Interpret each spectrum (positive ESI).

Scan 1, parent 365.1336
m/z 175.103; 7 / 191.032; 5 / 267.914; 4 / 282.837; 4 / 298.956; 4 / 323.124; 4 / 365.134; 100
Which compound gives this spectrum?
Ion formula C20H22NaO5+; adduct and structure open. Another ion of the same compound would help confirm this. Observed at 78 s.

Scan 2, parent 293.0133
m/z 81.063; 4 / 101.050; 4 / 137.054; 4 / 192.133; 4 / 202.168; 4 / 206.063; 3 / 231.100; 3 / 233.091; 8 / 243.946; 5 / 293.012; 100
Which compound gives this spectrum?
Ion formula C9H10N4NaO2S2+; adduct and structure open. Another ion of the same compound would help confirm this. Observed at 145 s.

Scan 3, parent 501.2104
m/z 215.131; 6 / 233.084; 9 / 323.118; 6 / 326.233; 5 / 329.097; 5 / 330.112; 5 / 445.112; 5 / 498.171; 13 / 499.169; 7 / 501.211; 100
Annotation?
Ion formula C25H34NaO9+; adduct and structure open. Another ion of the same compound would help confirm this. Observed at 168 s.

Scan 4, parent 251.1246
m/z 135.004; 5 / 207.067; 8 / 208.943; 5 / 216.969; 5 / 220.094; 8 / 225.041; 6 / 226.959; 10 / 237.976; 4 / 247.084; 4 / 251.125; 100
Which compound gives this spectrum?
Tentative composition C12H20NaO4+. Another ion of the same compound would help confirm this. Observed at 140 s.

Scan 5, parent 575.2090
m/z 249.118; 11 / 266.097; 12 / 292.985; 8 / 337.101; 18 [C18H18NaO5+] / 348.115; 7 / 365.857; 7 / 383.053; 7 [C14H16NaO11+] / 536.052; 7 / 572.311; 9 / 575.206; 100 [C27H36NaO12+ (precursor)]
Which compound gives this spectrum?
Tentative composition C27H36NaO12+. This scan alone may not settle the call. Confidence 0.71. Observed at 158 s.

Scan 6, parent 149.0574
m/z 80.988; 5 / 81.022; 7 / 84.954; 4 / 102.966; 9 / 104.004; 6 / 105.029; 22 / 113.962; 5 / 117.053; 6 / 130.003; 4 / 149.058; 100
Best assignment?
Tentative composition C7H10NaO2+. This scan alone may not settle the call. Observed at 80 s.

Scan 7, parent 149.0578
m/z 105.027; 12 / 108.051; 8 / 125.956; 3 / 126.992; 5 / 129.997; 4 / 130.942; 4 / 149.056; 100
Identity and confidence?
Tentative composition C7H10NaO2+. This scan alone may not settle the call. Observed at 50 s.

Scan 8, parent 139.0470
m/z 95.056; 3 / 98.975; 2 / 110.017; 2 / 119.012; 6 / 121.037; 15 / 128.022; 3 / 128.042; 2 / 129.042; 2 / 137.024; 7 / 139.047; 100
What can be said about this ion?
Ion formula C4H8N2NaO2+; adduct and structure open. This scan alone may not settle the call. Observed at 14 s.

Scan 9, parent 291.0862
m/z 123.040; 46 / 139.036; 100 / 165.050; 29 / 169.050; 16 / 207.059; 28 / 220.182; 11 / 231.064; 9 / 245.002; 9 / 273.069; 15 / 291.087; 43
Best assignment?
Ion formula C15H15O6+; adduct and structure open. This scan alone may not settle the call. Some main peaks are unassigned, so the spectrum may be mixed. Observed at 126 s.

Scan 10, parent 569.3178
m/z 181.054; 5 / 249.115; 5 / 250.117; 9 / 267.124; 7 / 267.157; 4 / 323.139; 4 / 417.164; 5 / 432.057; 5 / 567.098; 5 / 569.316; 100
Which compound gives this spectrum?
Tentative composition C24H50NaO13+. Another ion of the same compound would help confirm this. Observed at 158 s.

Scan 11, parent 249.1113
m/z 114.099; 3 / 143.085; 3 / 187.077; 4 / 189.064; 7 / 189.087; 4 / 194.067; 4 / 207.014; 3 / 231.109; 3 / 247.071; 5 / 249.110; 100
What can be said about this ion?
Ion formula C14H17O4+; adduct and structure open. This scan alone may not settle the call. Observed at 153 s.

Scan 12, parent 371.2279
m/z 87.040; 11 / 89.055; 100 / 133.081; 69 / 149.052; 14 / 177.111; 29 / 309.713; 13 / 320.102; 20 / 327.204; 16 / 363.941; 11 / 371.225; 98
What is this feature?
Tentative composition C16H35O9+. Some main peaks are unassigned, so the spectrum may be mixed. Observed at 143 s.

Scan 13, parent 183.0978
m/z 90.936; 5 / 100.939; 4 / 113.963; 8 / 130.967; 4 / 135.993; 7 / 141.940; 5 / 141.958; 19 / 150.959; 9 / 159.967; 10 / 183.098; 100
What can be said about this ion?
Likely inorganic or metal-containing ion. This scan alone may not settle the call. Confidence 0.78. Observed at 93 s.

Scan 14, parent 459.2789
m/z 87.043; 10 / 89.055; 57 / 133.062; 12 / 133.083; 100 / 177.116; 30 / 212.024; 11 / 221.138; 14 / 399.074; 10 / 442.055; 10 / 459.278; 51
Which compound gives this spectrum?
Ion formula C20H43O11+; adduct and structure open. Some main peaks are unassigned, so the spectrum may be mixed. Observed at 150 s.

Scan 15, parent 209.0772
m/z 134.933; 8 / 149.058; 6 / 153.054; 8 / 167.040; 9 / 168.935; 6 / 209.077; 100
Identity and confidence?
Tentative composition C9H14NaO4+. This scan alone may not settle the call. Observed at 144 s.

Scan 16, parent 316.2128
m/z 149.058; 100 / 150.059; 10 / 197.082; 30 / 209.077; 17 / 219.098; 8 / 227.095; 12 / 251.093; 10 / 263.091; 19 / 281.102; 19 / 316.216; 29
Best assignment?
Tentative composition C16H30NO5+. This scan alone may not settle the call. Observed at 136 s.

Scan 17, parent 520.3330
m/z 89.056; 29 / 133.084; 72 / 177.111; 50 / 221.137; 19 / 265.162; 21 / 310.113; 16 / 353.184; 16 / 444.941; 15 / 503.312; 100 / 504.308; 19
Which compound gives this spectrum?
Tentative composition C22H50NO12+. Observed at 154 s.

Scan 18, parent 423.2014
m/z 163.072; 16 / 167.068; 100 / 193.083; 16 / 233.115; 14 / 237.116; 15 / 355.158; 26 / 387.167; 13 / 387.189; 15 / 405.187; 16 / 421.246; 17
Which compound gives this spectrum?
Tentative composition C22H31O8+. Some main peaks are unassigned, so the spectrum may be mixed. Observed at 163 s.

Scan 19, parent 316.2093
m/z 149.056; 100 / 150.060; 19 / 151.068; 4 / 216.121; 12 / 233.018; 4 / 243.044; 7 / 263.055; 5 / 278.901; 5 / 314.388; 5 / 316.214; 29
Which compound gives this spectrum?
Tentative composition C16H30NO5+. This scan alone may not settle the call. Some main peaks are unassigned, so the spectrum may be mixed. Observed at 127 s.

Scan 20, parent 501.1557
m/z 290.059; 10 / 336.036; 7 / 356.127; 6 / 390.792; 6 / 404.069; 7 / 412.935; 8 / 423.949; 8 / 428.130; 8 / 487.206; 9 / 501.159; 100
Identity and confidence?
Tentative composition C20H30NaO13+. This scan alone may not settle the call. Observed at 138 s.

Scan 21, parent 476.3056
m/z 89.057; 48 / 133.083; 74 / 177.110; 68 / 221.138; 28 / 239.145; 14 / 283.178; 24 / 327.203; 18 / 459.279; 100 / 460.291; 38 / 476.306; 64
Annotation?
Likely decaethylene glycol, OCCOCCOCCOCCOCCOCCOCCOCCOCCOCCO (C20H42O11, [M+NH4]+). Observed at 150 s.

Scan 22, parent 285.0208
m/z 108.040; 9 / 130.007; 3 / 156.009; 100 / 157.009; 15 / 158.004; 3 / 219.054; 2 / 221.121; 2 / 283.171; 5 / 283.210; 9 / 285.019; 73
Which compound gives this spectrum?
[M+H]+ of C10H9ClN4O2S; best candidate, uncertain: Sulfachloropyridazine, Nc1ccc(S(=O)(=O)Nc2ccc(Cl)nn2)cc1. Confidence 0.63. Observed at 158 s.
Possible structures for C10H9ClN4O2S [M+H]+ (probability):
Sulfachloropyridazine, Nc1ccc(S(=O)(=O)Nc2ccc(Cl)nn2)cc1 (0.63)
other (0.37)

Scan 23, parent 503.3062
m/z 89.054; 35 / 133.084; 100 [C6H13O3+ from *CCOCCOCCO] / 177.114; 24 / 219.122; 7 [C10H19O5+] / 221.144; 12 / 271.123; 6 / 282.025; 8 / 405.926; 6 / 441.852; 9 / 503.305; 65 [C22H47O12+ (precursor)]
What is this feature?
Likely undecaethylene glycol, OCCOCCOCCOCCOCCOCCOCCOCCOCCOCCOCCO (C22H46O12, [M+H]+). Confidence 0.83. Observed at 153 s.
Possible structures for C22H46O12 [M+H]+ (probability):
undecaethylene glycol, OCCOCCOCCOCCOCCOCCOCCOCCOCCOCCOCCO (0.83)
other (0.17)

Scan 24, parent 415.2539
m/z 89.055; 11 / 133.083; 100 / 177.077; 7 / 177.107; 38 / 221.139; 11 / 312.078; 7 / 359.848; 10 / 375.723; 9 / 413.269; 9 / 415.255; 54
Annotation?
Tentative composition C18H39O10+. Some main peaks are unassigned, so the spectrum may be mixed. Observed at 147 s.

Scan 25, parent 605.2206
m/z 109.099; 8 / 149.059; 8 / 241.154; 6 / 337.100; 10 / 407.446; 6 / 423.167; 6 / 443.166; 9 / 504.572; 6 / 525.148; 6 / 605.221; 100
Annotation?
Tentative composition C28H38NaO13+. Observed at 143 s.

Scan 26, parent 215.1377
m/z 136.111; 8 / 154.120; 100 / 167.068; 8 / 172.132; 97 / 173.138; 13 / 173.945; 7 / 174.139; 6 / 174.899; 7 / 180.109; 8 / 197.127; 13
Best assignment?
Ion formula C10H19N2O3+; adduct and structure open. This scan alone may not settle the call. Observed at 148 s.

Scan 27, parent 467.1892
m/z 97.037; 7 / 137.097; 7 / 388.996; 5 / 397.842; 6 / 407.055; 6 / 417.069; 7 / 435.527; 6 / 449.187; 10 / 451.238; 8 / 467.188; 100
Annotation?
Tentative composition C21H32NaO10+. Another ion of the same compound would help confirm this. Observed at 129 s.

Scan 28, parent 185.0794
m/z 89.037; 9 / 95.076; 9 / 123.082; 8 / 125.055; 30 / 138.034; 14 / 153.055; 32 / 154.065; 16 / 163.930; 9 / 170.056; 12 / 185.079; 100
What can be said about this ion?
C9H13O4+; most likely C9H12O4 as [M+H]+. No structure assigned. Observed at 137 s.

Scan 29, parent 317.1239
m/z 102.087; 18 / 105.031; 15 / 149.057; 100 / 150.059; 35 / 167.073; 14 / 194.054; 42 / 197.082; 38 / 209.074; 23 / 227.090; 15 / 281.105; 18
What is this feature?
Ion formula C14H21O8+; adduct and structure open. This scan alone may not settle the call. Observed at 137 s.

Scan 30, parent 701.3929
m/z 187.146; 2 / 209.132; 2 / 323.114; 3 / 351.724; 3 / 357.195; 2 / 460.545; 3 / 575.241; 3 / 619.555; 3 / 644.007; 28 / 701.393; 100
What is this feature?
Tentative composition C30H62NaO16+. Another ion of the same compound would help confirm this. Observed at 164 s.

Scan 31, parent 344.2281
m/z 89.054; 15 / 133.084; 38 [C6H13O3+ from *CCOCCOCCO] / 163.075; 59 [C10H11O2+] / 177.112; 12 [C8H17O4+ from *CCOCCOCCOCCO] / 185.084; 21 / 251.089; 12 / 263.091; 15 / 327.201; 100 [C14H31O8+] / 328.204; 28 / 344.230; 11 [C14H34NO8+ (precursor)]
Annotation?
Best structure, with high confidence: heptaethylene glycol, OCCOCCOCCOCCOCCOCCOCCO (C14H30O8, [M+NH4]+). Likely class: Organooxygen compounds. This scan alone may not settle the call. Confidence 0.91. Observed at 138 s.
Possible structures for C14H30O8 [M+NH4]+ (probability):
heptaethylene glycol, OCCOCCOCCOCCOCCOCCOCCO (0.91)
other (0.09)

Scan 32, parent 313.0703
m/z 105.028; 16 / 149.057; 100 [C7H10NaO2+] / 155.018; 9 / 158.135; 7 / 214.077; 7 / 253.025; 6 / 268.930; 6 / 295.923; 11 / 311.101; 10 / 311.150; 8
Identity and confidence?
[M+Na]+ of C15H14O6; a weak lead is epicatechin, Oc1cc(O)c2c(c1)OC(c1ccc(O)c(O)c1)C(O)C2 or something close to it. Another ion of the same compound would help confirm this. Confidence 0.50. Observed at 128 s.

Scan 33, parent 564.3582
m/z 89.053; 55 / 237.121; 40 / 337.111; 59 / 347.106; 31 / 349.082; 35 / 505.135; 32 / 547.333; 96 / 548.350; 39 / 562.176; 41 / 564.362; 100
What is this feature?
Tentative composition C24H54NO13+. This scan alone may not settle the call. Some main peaks are unassigned, so the spectrum may be mixed. Observed at 157 s.

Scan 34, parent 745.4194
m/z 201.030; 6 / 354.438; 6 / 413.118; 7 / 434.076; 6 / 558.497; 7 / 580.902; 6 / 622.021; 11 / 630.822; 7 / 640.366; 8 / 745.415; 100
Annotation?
Tentative composition C32H66NaO17+. Another ion of the same compound would help confirm this. Observed at 166 s.

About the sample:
Species: Homo sapiens
MS platform: maXis
Material: feces
Clinical group: healthy
Project: DrugMetabolism
